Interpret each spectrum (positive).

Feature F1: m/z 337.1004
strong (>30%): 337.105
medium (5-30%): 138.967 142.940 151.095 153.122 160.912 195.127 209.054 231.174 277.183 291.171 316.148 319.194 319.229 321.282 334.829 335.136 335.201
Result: Tentative composition C18H18NaO5+. Another ion of the same compound would help confirm this. Retention time: 6.2 min.

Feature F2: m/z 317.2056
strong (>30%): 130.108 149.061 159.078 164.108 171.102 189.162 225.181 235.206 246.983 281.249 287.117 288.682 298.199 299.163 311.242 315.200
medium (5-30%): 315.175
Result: Tentative composition C18H30NaO3+. Another ion of the same compound would help confirm this. Retention time: 6.2 min.

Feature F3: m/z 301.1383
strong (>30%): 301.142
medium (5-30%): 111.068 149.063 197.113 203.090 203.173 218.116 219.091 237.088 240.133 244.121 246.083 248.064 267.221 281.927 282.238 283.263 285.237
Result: Tentative composition C16H22NaO4+. A better scan would help confirm this. Retention time: 6.3 min.

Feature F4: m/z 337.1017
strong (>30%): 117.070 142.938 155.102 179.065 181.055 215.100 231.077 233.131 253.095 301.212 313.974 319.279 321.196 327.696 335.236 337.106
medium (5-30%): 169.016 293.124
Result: Tentative composition C18H18NaO5+. Another ion of the same compound would help confirm this. Much of the strong signal is not assigned to this ion. Retention time: 6.3 min.

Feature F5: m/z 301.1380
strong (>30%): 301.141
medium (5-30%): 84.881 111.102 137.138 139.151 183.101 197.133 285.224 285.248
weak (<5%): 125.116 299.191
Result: Tentative composition C16H22NaO4+. A better scan would help confirm this. Retention time: 6.3 min.

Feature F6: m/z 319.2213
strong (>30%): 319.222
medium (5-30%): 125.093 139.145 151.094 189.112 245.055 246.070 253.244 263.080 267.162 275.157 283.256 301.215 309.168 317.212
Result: Composition C18H32NaO3+; not identified further. Another ion of the same compound would help confirm this. Retention time: 6.3 min.

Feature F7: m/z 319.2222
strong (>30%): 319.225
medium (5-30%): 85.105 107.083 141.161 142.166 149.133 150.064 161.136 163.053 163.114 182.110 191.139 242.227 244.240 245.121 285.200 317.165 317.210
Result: Composition C18H32NaO3+; not identified further. Another ion of the same compound would help confirm this. Retention time: 6.4 min.

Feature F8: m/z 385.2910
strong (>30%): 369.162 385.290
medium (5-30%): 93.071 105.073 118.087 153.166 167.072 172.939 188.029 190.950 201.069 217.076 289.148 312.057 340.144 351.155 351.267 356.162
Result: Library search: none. No confident formula. Small ions: 153.166 C11H21+, 118.087 C5H12NO2+, 93.071 C7H9+. Retention time: 6.4 min.

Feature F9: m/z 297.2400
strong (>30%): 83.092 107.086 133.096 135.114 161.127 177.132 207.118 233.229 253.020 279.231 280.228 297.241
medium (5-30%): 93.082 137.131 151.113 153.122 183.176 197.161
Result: Tentative composition C18H33O3+. Much of the strong signal is not assigned to this ion. Retention time: 6.5 min.

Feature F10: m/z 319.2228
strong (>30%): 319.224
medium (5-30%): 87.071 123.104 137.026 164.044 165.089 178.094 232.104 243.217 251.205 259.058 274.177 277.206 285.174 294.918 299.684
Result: Tentative composition C20H31O3+. A better scan would help confirm this. Much of the strong signal is not assigned to this ion. Retention time: 6.5 min.

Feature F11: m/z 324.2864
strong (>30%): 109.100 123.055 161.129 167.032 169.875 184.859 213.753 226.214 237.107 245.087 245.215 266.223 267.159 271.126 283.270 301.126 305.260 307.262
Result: Tentative composition C20H38NO2+. A better scan would help confirm this. Retention time: 6.5 min.

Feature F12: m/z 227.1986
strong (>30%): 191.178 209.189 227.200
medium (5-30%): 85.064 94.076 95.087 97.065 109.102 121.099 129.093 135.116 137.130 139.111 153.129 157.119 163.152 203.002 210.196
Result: Tentatively delta-Tetradecalactone, CCCCCCCCCC1CCCC(=O)O1 or a related isomer (C14H26O2, [M+H]+). Confidence 0.50. Retention time: 6.5 min.
Assigned peaks: 85.064 C5H9O+ loss of C9H18O | 95.087 C7H11+ loss of C7H16O2 | 97.065 C6H9O+ loss of C8H18O | 109.102 C8H13+ loss of C6H14O2 | 129.093 C7H13O2+ loss of C7H14 | 139.111 C9H15O+ loss of C5H12O | 153.129 C10H17O+ loss of C4H10O | 191.178 C14H23+ loss of 2 H2O | 209.189 C14H25O+ loss of H2O | 227.200 precursor
Candidates for C14H26O2 [M+H]+, with the chance of each: delta-Tetradecalactone, CCCCCCCCCC1CCCC(=O)O1 (36%) | gamma-Tetradecalactone, CCCCCCCCCCC1CCC(=O)O1 (7%) | 8-heptyloxocan-2-one, CCCCCCCC1CCCCCC(=O)O1 (4%) | something else (53%)

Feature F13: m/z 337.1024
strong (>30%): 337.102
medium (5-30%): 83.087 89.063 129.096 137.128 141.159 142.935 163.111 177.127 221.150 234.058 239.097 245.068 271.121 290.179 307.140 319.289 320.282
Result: Tentative composition C18H18NaO5+. Another ion of the same compound would help confirm this. Much of the strong signal is not assigned to this ion. Retention time: 6.6 min.

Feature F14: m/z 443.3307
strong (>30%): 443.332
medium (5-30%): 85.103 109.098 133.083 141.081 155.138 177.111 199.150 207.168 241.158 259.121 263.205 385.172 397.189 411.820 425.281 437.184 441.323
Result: Tentative composition C23H48NaO6+. Another ion of the same compound would help confirm this. Retention time: 6.6 min.

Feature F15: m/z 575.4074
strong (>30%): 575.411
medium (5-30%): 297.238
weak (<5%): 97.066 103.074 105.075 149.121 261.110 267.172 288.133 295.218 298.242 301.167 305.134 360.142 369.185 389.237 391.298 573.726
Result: Tentative composition C29H60NaO9+. Another ion of the same compound would help confirm this. Retention time: 6.7 min.

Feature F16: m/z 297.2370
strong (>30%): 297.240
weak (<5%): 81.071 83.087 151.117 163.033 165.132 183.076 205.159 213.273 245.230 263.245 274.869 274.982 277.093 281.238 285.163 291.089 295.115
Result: Tentative composition C16H34NaO3+. Another ion of the same compound would help confirm this. Retention time: 6.7 min.

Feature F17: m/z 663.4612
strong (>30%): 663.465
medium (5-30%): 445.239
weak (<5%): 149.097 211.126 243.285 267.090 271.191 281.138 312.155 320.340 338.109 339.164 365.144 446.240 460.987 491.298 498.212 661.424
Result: Tentative composition C33H68NaO11+. Another ion of the same compound would help confirm this. Retention time: 6.7 min.

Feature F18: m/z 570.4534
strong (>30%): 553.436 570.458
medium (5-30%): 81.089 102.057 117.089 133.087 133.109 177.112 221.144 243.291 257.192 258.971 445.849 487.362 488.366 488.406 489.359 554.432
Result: Composition C29H64NO9+; not identified further. Class: Organooxygen compounds. A better scan would help confirm this. Confidence 0.94. Retention time: 6.8 min.
Assigned peaks: 133.087 C6H13O3+ | 177.112 C8H17O4+ | 257.192 C18H25O+ | 553.436 C29H61O9+ loss of NH3 | 554.432 C28H60NO9+ loss of CH4 | 570.458 precursor

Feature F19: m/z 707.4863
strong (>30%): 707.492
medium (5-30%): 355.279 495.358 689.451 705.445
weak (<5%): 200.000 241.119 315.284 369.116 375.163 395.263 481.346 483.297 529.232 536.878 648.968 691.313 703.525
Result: Tentative composition C35H72NaO12+. Another ion of the same compound would help confirm this. Retention time: 6.8 min.

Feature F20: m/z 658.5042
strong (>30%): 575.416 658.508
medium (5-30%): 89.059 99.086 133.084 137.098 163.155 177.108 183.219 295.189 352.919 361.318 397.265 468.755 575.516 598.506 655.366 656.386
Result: Tentative composition C33H72NO11+. A better scan would help confirm this. Retention time: 6.8 min.

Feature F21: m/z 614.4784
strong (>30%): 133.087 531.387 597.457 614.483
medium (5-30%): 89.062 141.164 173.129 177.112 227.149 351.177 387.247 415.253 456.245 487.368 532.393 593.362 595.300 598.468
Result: Tentative composition C31H68NO10+. A better scan would help confirm this. Retention time: 6.8 min.

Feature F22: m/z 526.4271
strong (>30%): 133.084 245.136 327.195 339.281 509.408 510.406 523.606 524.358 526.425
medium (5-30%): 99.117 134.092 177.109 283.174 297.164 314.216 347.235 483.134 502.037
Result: Tentative composition C27H60NO8+. A better scan would help confirm this. Much of the strong signal is not assigned to this ion. Retention time: 6.8 min.

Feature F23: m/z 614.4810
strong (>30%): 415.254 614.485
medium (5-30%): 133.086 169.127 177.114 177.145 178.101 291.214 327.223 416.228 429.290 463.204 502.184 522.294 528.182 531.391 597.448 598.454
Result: Tentative composition C31H68NO10+. A better scan would help confirm this. Retention time: 6.9 min.

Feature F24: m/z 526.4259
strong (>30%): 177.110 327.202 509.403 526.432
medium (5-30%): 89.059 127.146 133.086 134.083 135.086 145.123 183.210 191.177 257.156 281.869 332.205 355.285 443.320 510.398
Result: Tentative composition C27H60NO8+. A better scan would help confirm this. Retention time: 6.9 min.

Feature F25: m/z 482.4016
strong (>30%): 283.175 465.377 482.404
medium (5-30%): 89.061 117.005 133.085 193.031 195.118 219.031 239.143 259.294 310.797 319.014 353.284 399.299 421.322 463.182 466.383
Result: Tentative composition C25H56NO7+. A better scan would help confirm this. Retention time: 6.9 min.

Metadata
Species: Homo sapiens
Mass spectrometer: maXis
Preparation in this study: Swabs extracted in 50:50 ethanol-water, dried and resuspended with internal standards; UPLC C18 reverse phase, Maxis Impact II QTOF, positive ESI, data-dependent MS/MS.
Clinical group: healthy
Material: skin swab, armpit
Method: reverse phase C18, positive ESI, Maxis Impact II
Time: Week 4
Title: Lululemon clothes study
